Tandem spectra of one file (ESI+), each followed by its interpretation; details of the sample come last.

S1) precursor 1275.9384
142.0863;4.1%[C7H12NO2+] 156.1020;2.9% 194.1176;2.5% 199.1438;1.9% 210.1488;1.9% 212.1281;3.5% 224.1645;4.3%[C13H22NO2+] 241.1908;1.5% 368.2907;3.8% 397.2807;4.3% 425.3123;7.7% 449.3120;1.7% 510.3653;1.6% 524.3812;4.4% 548.3806;1.5% 567.3873;1.6% 637.4646;7.8% 675.4804;10.8% 693.4908;5.2% 694.4859;6.3% 788.5647;1.6% 806.5737;3.8% 821.5859;4.8% 906.6417;1.6% 934.6693;7.0% 944.6534;4.6% 962.6653;1.9% 979.6898;2.2% 1071.7540;10.7%[C56H99N10O10+] 1075.7487;2.8% 1089.7719;6.8% 1090.7596;6.9%[C55H100N11O11+] 1099.7479;5.2% 1171.8059;2.4% 1184.8384;36.1%[C64H112N8O12+•] 1202.8479;100.0%[C62H112N11O12+ loss of C4H11N]
ID: Tentatively CC=CCC(C)C(O)C1C(=O)NC(CC)C(=O)N(C)CC(=O)N(C)C(CCCC)C(=O)NC(CC(C)C)C(=O)N(C)C(CC(C)C)C(=O)NC(CC(C)C)C(=O)NC(C)C(=O)N(C)C(CC(C)C)C(=O)N(C)C(CC(C)C)C(=O)N(C)C(C(C)C)C(=O)N1C or a related isomer (C66H119N11O12, [M+NH4]+). Observed at 11.0 min.

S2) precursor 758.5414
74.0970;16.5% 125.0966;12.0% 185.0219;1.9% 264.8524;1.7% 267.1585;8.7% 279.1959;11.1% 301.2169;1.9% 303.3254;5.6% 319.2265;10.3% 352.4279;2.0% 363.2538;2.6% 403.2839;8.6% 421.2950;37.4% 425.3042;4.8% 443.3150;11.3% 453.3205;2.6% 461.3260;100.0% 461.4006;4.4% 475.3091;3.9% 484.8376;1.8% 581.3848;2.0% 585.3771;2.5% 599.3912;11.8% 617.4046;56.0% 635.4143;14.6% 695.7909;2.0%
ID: Best ion formula, uncertain: C41H76NO11+. This scan alone may not settle the call. Some main peaks are unassigned, so the spectrum may be mixed. Observed at 11.0 min.

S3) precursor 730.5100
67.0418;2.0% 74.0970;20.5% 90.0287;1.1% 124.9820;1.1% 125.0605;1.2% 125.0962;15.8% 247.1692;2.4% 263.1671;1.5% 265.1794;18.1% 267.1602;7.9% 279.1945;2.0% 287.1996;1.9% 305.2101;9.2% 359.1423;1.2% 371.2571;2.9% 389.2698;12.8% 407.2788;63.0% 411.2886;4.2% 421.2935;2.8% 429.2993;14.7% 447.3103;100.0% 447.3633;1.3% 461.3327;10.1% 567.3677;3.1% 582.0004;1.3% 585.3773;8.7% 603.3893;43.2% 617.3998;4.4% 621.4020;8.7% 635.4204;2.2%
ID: Composition C39H72NO11+; not identified further. This scan alone may not settle the call. Some main peaks are unassigned, so the spectrum may be mixed. Observed at 11.0 min.

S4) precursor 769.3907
74.0971;61.3%[C4H12N+] 93.0703;8.0%[C7H9+] 95.0495;9.0%[C6H7O+] 95.0860;11.7%[C7H11+] 107.0858;30.0%[C8H11+] 109.0652;17.4%[C7H9O+] 109.1016;9.6%[C8H13+] 111.0808;22.6%[C7H11O+] 123.0806;26.4%[C8H11O+] 125.0962;9.1%[C8H13O+] 135.0806;18.4%[C9H11O+] 137.0963;19.9%[C9H13O+] 151.0754;100.0%[C9H11O2+] 153.0908;39.7%[C9H13O2+] 155.1063;9.3%[C9H15O2+] 161.0961;11.9%[C11H13O+] 163.1117;16.7%[C11H15O+] 175.1115;8.3%[C12H15O+] 179.1067;57.0%[C11H15O2+] 191.1069;17.3%[C12H15O2+] 209.1169;15.7%[C12H17O3+] 231.1381;9.7%[C15H19O2+] 272.0556;33.1%[C14H10NO5+] 297.1853;6.8%[C20H25O2+] 313.1779;10.9% 315.1957;7.1%[C20H27O3+] 331.1905;6.9%[C20H27O4+] 394.1287;57.2%[C22H20NO6+] 480.1640;32.5%[C23H28O11+•] 481.1726;9.2% 482.1797;11.3%[C23H30O11+•] 568.2351;16.8% 586.2432;60.9% 604.2541;80.2% 646.2642;15.5% 664.2767;56.0%
ID: Tentatively CCCNCc1c2c(O)c3c(O)c(C)c4c(c3c1O)C(=O)C(C)(OC=CC(OC)C(C)C(OC(C)=O)C(C)C(O)C(C)C(O)C(C)C=CC=C(C)C(=O)N2)O4 or a related isomer (C41H56N2O12, [M+H]+). This scan alone may not settle the call. Observed at 11.0 min.
Candidates for C41H56N2O12 [M+H]+, with the chance of each: 0.21 CCN(CC)C(=O)COc1cc2c(O)c3c(O)c(C)c4c(c13)C(=O)C(C)(OC=CC(OC)C(C)C(O)C(C)C(O)C(C)C(O)C(C)C=CC=C(C)C(=O)N2)O4; 0.05 CCCNCc1c2c(O)c3c(O)c(C)c4c(c3c1O)C(=O)C(C)(OC=CC(OC)C(C)C(OC(C)=O)C(C)C(O)C(C)C(O)C(C)C=CC=C(C)C(=O)N2)O4; 0.74 not listed

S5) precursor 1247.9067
109.8964;2.5% 142.0862;5.6%[C7H12NO2+] 145.1841;2.2% 156.1019;3.4% 194.1179;2.6% 210.1496;2.8% 212.1267;3.4% 216.8160;4.1% 216.8416;11.6% 224.1642;5.4%[C13H22NO2+] 298.2100;2.4% 303.3228;4.2%[C15H39N6+] 358.4381;2.5% 397.2788;4.2% 425.3123;6.4% 433.3011;3.1% 524.3850;5.4% 637.4623;6.9% 675.4786;10.2% 693.4898;6.2% 694.4877;6.6% 821.5810;7.9% 840.0241;2.7% 934.6625;9.0% 944.6508;6.8%[C44H86N11O11+] 1071.7446;10.1%[C57H99N8O11+] 1089.7668;8.4% 1090.7639;7.4% 1099.7434;6.1% 1184.8416;38.0%[C62H110N11O11+ loss of C2H9NO] 1202.8485;100.0%[C62H112N11O12+ loss of C2H7N]
ID: Tentatively CC=CCC(C)C(O)C1C(=O)NC(CC)C(=O)N(C)CC(=O)N(C)C(CC(C)C)C(=O)NC(C(C)C)C(=O)N(C)C(CC(C)C)C(=O)N(CC)C(C)C(=O)NC(C)C(=O)N(C)C(CC(C)C)C(=O)N(C)C(CC(C)C)C(=O)N(C)C(C(C)C)C(=O)N1C or a related isomer (C64H115N11O12, [M+NH4]+). Observed at 11.0 min.

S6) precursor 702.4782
67.0415;1.8% 74.0970;15.1% 89.0599;3.4% 107.0856;1.1% 125.0963;14.3%[C8H13O+] 127.1118;1.6% 133.0863;3.9% 149.0960;1.3% 177.1119;2.1% 247.1691;2.7% 263.1628;1.4% 265.1800;15.6%[C16H25O3+] 267.1584;7.3%[C15H23O4+] 287.2014;1.7% 303.3372;1.2% 305.2108;9.0%[C19H29O3+] 331.2305;1.1% 371.2565;2.8% 389.2684;10.5% 395.2426;1.4% 407.2790;61.7%[C24H39O5+] 411.2877;3.5% 425.2870;1.8% 429.3005;13.2% 447.3104;100.0% 447.3678;1.6% 461.2800;1.6% 465.3181;1.1% 503.3051;1.2% 567.3631;2.1% 585.3785;8.5%[C35H53O7+] 603.3888;42.8%[C35H55O8+ loss of C2H13NO3] 621.3043;1.1% 621.4009;12.5%[C35H57O9+ loss of C2H11NO2] 639.4067;1.1%
ID: C37H68NO11+; most likely C37H64O11 as [M+NH4]+. No structure assigned. Observed at 11.1 min.

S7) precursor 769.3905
74.0970;55.4%[C4H12N+] 93.0704;8.3%[C7H9+] 95.0495;11.1%[C6H7O+] 95.0858;8.0%[C7H11+] 107.0858;24.1%[C8H11+] 109.0652;17.1%[C7H9O+] 109.1015;8.0%[C8H13+] 111.0808;25.5%[C7H11O+] 123.0806;29.5%[C8H11O+] 135.0806;21.1%[C9H11O+] 137.0962;17.4%[C9H13O+] 151.0754;100.0%[C9H11O2+] 153.0910;36.0%[C9H13O2+] 155.1068;10.0%[C9H15O2+] 161.0961;9.1%[C11H13O+] 163.1123;17.9%[C11H15O+] 173.0964;6.3%[C12H13O+] 179.1068;54.5%[C11H15O2+] 191.1063;20.1%[C12H15O2+] 209.1181;14.0%[C12H17O3+] 272.0551;35.1%[C14H10NO5+] 274.0712;6.8%[C14H12NO5+] 297.1853;7.6%[C20H25O2+] 298.0703;7.9%[C16H12NO5+] 303.3148;9.5% 313.1805;7.4%[C20H25O3+] 315.1956;7.7%[C20H27O3+] 394.1286;57.5%[C22H20NO6+] 480.1653;33.3%[C26H26NO8+] 481.1755;10.5% 482.1822;13.3%[C26H28NO8+] 568.2344;16.2% 586.2430;63.6%[C31H38O11+•] 604.2540;69.7% 646.2625;12.6% 664.2764;53.5%
ID: Tentatively CCCNCc1c2c(O)c3c(O)c(C)c4c(c3c1O)C(=O)C(C)(OC=CC(OC)C(C)C(OC(C)=O)C(C)C(O)C(C)C(O)C(C)C=CC=C(C)C(=O)N2)O4 or a related isomer (C41H56N2O12, [M+H]+). This scan alone may not settle the call. Observed at 11.1 min.
Candidates for C41H56N2O12 [M+H]+, with the chance of each: 0.21 CCN(CC)C(=O)COc1cc2c(O)c3c(O)c(C)c4c(c13)C(=O)C(C)(OC=CC(OC)C(C)C(O)C(C)C(O)C(C)C(O)C(C)C=CC=C(C)C(=O)N2)O4; 0.05 CCCNCc1c2c(O)c3c(O)c(C)c4c(c3c1O)C(=O)C(C)(OC=CC(OC)C(C)C(OC(C)=O)C(C)C(O)C(C)C(O)C(C)C=CC=C(C)C(=O)N2)O4; 0.74 not listed

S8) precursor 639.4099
74.0969;12.8% 88.8801;4.5% 107.0860;9.9%[C8H11+] 125.0962;100.0%[C8H13O+] 127.1124;9.8%[C8H15O+] 133.1024;4.1% 149.0962;21.1%[C10H13O+] 161.1340;4.8% 167.1068;4.4%[C10H15O2+] 195.1378;6.3%[C12H19O2+] 217.0154;28.8% 235.1329;5.0%[C14H19O3+] 247.1693;22.8%[C16H23O2+] 249.1493;5.6%[C15H21O3+] 253.1800;7.8%[C15H25O3+] 265.1801;49.2%[C16H25O3+] 267.1589;16.0%[C15H23O4+] 272.9417;4.2% 287.2011;10.3%[C19H27O2+] 303.3110;5.1% 303.3439;7.1% 305.2105;39.2%[C19H29O3+] 371.2578;8.9%[C24H35O3+] 389.2705;22.9% 407.2785;40.5%[C24H39O5+] 411.2869;12.5% 429.3033;28.7% 443.2765;8.7% 447.3098;71.7%[C27H43O5+] 547.2684;4.0% 585.3740;8.1% 603.3912;23.1%[C35H55O8+ loss of 2 H2O]
ID: C35H59O10+; most likely C35H58O10 as [M+H]+. No structure assigned. Observed at 11.1 min.

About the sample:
Mass spectrometer: Q Exactive HF
Preparation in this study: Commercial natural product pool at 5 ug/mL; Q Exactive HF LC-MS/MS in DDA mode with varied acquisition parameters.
Dose: 5 ug/mL
Method: DDA, NCE 20
Material: commercial natural products pool
Title: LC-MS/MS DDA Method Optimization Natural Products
Keywords: Natural compounds, Parameters, DDA
MassIVE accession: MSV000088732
